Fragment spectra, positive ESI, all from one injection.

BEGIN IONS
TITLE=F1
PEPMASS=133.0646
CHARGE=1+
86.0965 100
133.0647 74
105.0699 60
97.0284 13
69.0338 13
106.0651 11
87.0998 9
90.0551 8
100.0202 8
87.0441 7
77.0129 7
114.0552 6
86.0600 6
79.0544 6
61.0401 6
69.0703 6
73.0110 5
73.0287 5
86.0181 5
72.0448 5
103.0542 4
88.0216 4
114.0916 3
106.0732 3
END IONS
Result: Losses from the precursor: CO to 105.0699. Small ions: 105.0699 C8H9+, 86.0965 C5H12N+, 79.0544 C6H7+, 69.0703 C5H9+, 69.0338 C4H5O+. No confident formula. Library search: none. RT = 1.9 min

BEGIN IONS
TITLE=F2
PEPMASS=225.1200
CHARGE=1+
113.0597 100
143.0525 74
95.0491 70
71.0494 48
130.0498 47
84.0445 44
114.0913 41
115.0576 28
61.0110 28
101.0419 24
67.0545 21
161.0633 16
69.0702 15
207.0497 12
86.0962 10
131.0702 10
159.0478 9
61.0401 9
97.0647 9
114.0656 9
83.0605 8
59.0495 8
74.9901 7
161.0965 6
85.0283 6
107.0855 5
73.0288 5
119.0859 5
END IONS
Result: Small ions: 131.0702 C6H11O3+, 130.0498 C5H8NO3+, 114.0913 C6H12NO+, 113.0597 C6H9O2+, 97.0647 C6H9O+, 86.0962 C5H12N+, 85.0283 C4H5O2+, 84.0445 C4H6NO+, 83.0605 C4H7N2+, 73.0288 C3H5O2+, 71.0494 C4H7O+, 69.0702 C5H9+, 67.0545 C5H7+, 59.0495 C3H7O+. No confident formula. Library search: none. RT = 1.8 min

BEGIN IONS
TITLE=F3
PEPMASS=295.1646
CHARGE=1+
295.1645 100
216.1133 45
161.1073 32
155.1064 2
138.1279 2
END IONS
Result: Tentative composition C15H23N2O4+. A better scan would help confirm this. RT = 1.9 min

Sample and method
Organism: Homo sapiens
Acquired on: Q Exactive
Preparation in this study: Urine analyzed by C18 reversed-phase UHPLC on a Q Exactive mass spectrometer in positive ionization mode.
Material: urine
Clinical group: healthy
Method: C18 RP-UHPLC positive mode, Q Exactive
Dataset: SEED Grants - - Urine
